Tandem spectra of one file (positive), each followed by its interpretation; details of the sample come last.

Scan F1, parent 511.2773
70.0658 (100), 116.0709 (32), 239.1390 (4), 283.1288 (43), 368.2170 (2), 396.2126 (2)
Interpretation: Ion C24H39N4O8+, likely [M+H]+ of C24H38N4O8; structure open. This scan alone may not settle the call. RT 13.4 min.
Annotated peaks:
- 70.0658: C4H8N+
- 116.0709: C5H10NO2+
- 239.1390: C12H19N2O3+
- 283.1288: C13H19N2O5+

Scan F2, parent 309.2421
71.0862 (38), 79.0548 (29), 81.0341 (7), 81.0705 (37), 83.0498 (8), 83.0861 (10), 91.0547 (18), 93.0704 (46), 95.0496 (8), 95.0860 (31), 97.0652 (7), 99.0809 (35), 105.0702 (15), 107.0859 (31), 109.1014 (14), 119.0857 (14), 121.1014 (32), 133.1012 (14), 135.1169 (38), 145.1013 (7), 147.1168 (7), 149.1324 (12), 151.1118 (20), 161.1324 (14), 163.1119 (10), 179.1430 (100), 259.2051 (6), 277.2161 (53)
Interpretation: A weak lead: FA 18:3;O methyl ester, C19H32O3, [M+H]+. RT 13.4 min.
Annotated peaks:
- 71.0862: C5H11+
- 79.0548: C6H7+
- 81.0341: C5H5O+
- 81.0705: C6H9+
- 83.0498: C5H7O+
- 83.0861: C6H11+
- 91.0547: C7H7+
- 93.0704: C7H9+
- 95.0496: C6H7O+
- 95.0860: C7H11+
- 97.0652: C6H9O+
- 99.0809: C6H11O+
- 105.0702: C8H9+
- 107.0859: C8H11+
- 109.1014: C8H13+
- 119.0857: C9H11+
- 121.1014: C9H13+
- 133.1012: C10H13+
- 135.1169: C10H15+
- 145.1013: C11H13+
- 147.1168: C11H15+
- 149.1324: C11H17+
- 151.1118: C10H15O+
- 161.1324: C12H17+
- 163.1119: C11H15O+
- 179.1430: C12H19O+
- 277.2161: C18H29O2+

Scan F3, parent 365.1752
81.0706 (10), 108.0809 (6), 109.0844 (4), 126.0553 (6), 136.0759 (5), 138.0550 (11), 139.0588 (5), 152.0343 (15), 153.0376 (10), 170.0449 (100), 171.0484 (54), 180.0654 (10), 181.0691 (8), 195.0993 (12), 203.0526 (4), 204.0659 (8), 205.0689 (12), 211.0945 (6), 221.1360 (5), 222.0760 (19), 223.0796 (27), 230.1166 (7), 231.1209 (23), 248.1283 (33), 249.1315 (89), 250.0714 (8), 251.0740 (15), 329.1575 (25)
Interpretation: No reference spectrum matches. No confident formula. Low-mass fragments fit 138.0550 C7H8NO2+, 126.0553 C6H8NO2+, 108.0809 C7H10N+, 81.0706 C6H9+. RT 13.4 min.

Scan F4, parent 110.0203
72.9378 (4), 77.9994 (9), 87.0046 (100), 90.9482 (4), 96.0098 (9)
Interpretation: Likely magnesium adduct ion: MgC2H4N3O+. This scan alone may not settle the call. RT 13.4 min.

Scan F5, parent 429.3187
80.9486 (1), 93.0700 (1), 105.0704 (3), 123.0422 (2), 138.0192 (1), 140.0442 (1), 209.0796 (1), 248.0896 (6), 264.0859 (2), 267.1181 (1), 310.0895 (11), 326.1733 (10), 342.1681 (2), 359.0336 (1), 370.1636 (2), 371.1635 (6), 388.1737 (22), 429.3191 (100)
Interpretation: Ion formula C22H46NaO6+; adduct and structure open. This ion alone may not settle the call. RT 13.4 min.

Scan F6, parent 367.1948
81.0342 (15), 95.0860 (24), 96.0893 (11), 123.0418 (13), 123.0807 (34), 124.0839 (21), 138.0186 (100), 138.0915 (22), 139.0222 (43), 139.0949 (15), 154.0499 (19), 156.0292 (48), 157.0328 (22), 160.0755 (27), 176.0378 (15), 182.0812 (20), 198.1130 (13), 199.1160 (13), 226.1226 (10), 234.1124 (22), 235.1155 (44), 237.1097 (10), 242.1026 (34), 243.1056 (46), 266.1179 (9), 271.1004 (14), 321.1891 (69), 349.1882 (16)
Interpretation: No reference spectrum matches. No confident formula. Neutral losses: CH2O2 to 321.1891. Low-mass fragments fit 154.0499 C7H8NO3+, 138.0915 C8H12NO+, 123.0807 C8H11O+, 95.0860 C7H11+, 81.0342 C5H5O+. RT 13.5 min.

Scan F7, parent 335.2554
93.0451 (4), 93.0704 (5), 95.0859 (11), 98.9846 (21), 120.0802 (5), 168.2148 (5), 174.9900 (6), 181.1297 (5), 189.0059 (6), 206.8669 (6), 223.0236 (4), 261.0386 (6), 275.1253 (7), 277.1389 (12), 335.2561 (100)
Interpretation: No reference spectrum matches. No confident formula. Low-mass fragments fit 95.0859 C7H11+, 93.0704 C7H9+, 93.0451 C5H5N2+. RT 13.6 min.

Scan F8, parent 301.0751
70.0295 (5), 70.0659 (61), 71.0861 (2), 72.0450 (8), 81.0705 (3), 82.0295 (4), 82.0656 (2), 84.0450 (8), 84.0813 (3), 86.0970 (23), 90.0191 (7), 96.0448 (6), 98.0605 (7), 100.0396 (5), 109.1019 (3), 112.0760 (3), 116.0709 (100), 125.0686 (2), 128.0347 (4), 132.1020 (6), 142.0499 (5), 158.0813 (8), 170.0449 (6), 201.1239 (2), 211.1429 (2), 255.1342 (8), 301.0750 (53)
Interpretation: Tentative composition C14H13N4O2S+. This scan alone may not settle the call. RT 13.6 min.

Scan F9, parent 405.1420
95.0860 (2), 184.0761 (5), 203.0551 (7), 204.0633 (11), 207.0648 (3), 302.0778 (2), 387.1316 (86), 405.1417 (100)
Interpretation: Ion C21H22N2NaO5+, likely [M+Na]+ of C21H22N2O5; structure open. RT 13.6 min.
Annotated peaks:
- 184.0761: C12H10NO+
- 204.0633: C9H11NNaO3+
- 387.1316: C21H20N2NaO4+
- 405.1417: precursor

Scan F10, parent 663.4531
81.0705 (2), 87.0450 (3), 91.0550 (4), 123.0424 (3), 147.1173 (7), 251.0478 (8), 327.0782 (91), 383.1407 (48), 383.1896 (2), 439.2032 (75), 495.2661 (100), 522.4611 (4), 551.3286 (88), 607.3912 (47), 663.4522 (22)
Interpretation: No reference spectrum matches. Tentative formulas, best first: C42H64O4P+ 0.62. Top candidate: [M+H]+ of C42H63O4P. If C42H64O4P+: fragment formulas: 607.3912 C38H56O4P+, 551.3286 C34H48O4P+, 495.2661 C30H40O4P+, 439.2032 C26H32O4P+, 383.1407 C22H24O4P+, 327.0782 C18H16O4P+, 251.0478 C12H12O4P+, 147.1173 C11H15+. Neutral losses: C4H8 to 607.3912. RT 13.6 min.

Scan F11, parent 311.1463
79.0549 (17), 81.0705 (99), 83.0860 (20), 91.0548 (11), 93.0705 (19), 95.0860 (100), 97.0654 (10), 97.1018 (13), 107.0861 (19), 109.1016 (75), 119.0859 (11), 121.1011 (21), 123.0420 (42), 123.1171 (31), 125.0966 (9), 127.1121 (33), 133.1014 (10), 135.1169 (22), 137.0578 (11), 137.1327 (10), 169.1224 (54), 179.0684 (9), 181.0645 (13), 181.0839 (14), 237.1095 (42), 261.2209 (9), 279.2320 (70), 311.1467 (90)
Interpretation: Ion C14H24NaO6+, likely [M+Na]+ of C14H24O6; structure open. RT 13.7 min.
Annotated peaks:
- 79.0549: C6H7+
- 81.0705: C6H9+
- 83.0860: C6H11+
- 91.0548: C7H7+
- 93.0705: C7H9+
- 95.0860: C7H11+
- 97.0654: C6H9O+
- 97.1018: C7H13+
- 107.0861: C8H11+
- 109.1016: C8H13+
- 119.0859: C9H11+
- 121.1011: C9H13+
- 123.0420: C5H8NaO2+
- 123.1171: C9H15+
- 125.0966: C8H13O+
- 127.1121: C8H15O+
- 133.1014: C10H13+
- 135.1169: C10H15+
- 137.0578: C6H10NaO2+
- 137.1327: C10H17+
- 169.1224: C10H17O2+
- 179.0684: C8H12NaO3+
- 181.0839: C8H14NaO3+
- 237.1095: C11H18NaO4+
- 311.1467: precursor

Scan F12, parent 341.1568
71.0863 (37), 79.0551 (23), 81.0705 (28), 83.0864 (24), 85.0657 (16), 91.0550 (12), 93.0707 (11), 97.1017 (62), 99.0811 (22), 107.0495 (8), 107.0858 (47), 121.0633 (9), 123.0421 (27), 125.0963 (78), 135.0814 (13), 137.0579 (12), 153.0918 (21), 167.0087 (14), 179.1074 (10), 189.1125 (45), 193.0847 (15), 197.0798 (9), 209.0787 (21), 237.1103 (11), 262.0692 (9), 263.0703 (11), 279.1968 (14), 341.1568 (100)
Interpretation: Ion C15H26NaO7+, likely [M+Na]+ of C15H26O7; structure open. This scan alone may not settle the call. RT 13.7 min.
Annotated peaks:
- 71.0863: C5H11+
- 79.0551: C6H7+
- 81.0705: C6H9+
- 83.0864: C6H11+
- 85.0657: C5H9O+
- 91.0550: C7H7+
- 93.0707: C7H9+
- 97.1017: C7H13+
- 99.0811: C6H11O+
- 107.0495: C7H7O+
- 107.0858: C8H11+
- 121.0633: C6H10NaO+
- 123.0421: C5H8NaO2+
- 125.0963: C8H13O+
- 135.0814: C9H11O+
- 137.0579: C6H10NaO2+
- 153.0918: C9H13O2+
- 179.1074: C11H15O2+
- 189.1125: C9H17O4+
- 193.0847: C9H14NaO3+
- 197.0798: C8H14NaO4+
- 209.0787: C9H14NaO4+
- 237.1103: C11H18NaO4+
- 341.1568: precursor

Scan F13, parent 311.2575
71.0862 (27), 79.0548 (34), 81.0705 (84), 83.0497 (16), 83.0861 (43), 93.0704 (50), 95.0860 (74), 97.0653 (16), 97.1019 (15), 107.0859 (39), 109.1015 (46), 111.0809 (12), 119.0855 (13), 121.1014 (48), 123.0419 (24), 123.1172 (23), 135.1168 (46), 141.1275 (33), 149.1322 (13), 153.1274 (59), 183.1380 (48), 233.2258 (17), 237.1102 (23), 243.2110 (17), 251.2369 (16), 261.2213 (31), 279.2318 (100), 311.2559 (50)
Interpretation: Probably FA 18:2;O methyl ester, C19H34O3, as [M+H]+. RT 13.8 min.
Annotated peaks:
- 71.0862: C5H11+
- 79.0548: C6H7+
- 81.0705: C6H9+
- 83.0497: C5H7O+
- 83.0861: C6H11+
- 93.0704: C7H9+
- 95.0860: C7H11+
- 97.0653: C6H9O+
- 97.1019: C7H13+
- 107.0859: C8H11+
- 109.1015: C8H13+
- 111.0809: C7H11O+
- 119.0855: C9H11+
- 121.1014: C9H13+
- 123.1172: C9H15+
- 135.1168: C10H15+
- 141.1275: C9H17O+
- 149.1322: C11H17+
- 153.1274: C10H17O+
- 183.1380: C11H19O2+
- 243.2110: C18H27+
- 251.2369: C17H31O+
- 261.2213: C18H29O+
- 279.2318: C18H31O2+
- 311.2559: precursor

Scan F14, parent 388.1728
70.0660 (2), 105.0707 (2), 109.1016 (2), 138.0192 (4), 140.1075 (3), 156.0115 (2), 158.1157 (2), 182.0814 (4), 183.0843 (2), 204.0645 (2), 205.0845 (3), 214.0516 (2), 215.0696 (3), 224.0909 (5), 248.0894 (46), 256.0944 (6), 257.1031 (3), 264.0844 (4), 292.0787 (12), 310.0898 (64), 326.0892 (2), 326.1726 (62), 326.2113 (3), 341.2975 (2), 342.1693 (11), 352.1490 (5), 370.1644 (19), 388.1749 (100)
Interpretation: Ion C19H27NNaO6+, likely [M+Na]+ of C19H27NO6; structure open. RT 13.8 min.
Annotated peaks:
- 138.0192: C6H4NO3+
- 140.1075: C8H14NO+
- 182.0814: C9H12NO3+
- 205.0845: C10H14NaO3+
- 248.0894: C11H15NNaO4+
- 256.0944: C13H15NNaO3+
- 257.1031: C12H17O6+
- 264.0844: C11H15NNaO5+
- 292.0787: C12H15NNaO6+
- 326.1726: C18H25NNaO3+
- 342.1693: C18H25NNaO4+
- 370.1644: C19H25NNaO5+
- 388.1749: precursor
Possible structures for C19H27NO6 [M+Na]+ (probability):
- Harzianic acid, CCCC=CC=CC(O)=C1C(=O)C(CC(O)(C(=O)O)C(C)C)N(C)C1=O 0.44
- CCCC=CC=CC(O)=C1C(=O)NC(CC(O)(C(=O)O)C(C)CC)C1=O (in silico) 0.03
- not listed 0.53

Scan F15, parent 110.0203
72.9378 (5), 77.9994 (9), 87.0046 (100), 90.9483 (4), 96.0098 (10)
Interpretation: Likely magnesium adduct ion: MgC2H4N3O+. This scan alone may not settle the call. RT 13.8 min.

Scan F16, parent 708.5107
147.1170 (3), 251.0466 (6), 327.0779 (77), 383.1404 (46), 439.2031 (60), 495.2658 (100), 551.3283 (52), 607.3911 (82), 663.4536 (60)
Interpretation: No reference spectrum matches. Tentative formulas, best first: C46H66N3O3+ 0.11. Neutral losses: C2H7N to 663.4536. RT 13.9 min.

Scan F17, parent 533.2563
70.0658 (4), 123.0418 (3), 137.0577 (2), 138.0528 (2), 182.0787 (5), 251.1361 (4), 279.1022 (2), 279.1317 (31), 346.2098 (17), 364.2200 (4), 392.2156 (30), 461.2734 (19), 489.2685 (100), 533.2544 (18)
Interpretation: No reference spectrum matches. No confident formula. Neutral losses: CO2 to 489.2685. RT 13.9 min.

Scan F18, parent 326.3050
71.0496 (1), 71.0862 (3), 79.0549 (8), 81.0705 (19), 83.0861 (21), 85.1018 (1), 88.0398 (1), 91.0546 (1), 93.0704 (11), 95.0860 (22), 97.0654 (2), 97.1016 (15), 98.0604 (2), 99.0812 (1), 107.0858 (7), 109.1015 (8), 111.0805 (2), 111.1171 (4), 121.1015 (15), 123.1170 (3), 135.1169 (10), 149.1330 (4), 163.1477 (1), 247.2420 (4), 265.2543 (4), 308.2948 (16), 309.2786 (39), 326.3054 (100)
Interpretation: A weak lead: NAE 18:1, C20H39NO2, [M+H]+. RT 14.0 min.
Annotated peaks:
- 71.0862: C5H11+
- 79.0549: C6H7+
- 81.0705: C6H9+
- 83.0861: C6H11+
- 93.0704: C7H9+
- 95.0860: C7H11+
- 97.0654: C6H9O+
- 97.1016: C7H13+
- 98.0604: C5H8NO+
- 107.0858: C8H11+
- 109.1015: C8H13+
- 111.0805: C7H11O+
- 111.1171: C8H15+
- 121.1015: C9H13+
- 123.1170: C9H15+
- 135.1169: C10H15+
- 149.1330: C11H17+
- 247.2420: C18H31+
- 308.2948: C20H38NO+
- 309.2786: C20H37O2+
- 326.3054: precursor

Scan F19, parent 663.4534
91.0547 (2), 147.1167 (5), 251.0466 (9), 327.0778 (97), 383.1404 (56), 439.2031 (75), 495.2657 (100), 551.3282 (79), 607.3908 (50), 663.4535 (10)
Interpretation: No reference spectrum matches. Tentative formulas, best first: C42H64O4P+ 0.72. Top candidate: [M+H]+ of C42H63O4P. If C42H64O4P+: fragment formulas: 607.3908 C38H56O4P+, 551.3282 C34H48O4P+, 495.2657 C30H40O4P+, 439.2031 C26H32O4P+, 383.1404 C22H24O4P+, 327.0778 C18H16O4P+, 251.0466 C12H12O4P+, 147.1167 C11H15+. Neutral losses: C4H8 to 607.3908. RT 14.0 min.

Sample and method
Sample origin: Streptomyces pratensis
Acquired on: Q Exactive
Genotype: wild type
Medium: SY
Extract: PBS
Dataset: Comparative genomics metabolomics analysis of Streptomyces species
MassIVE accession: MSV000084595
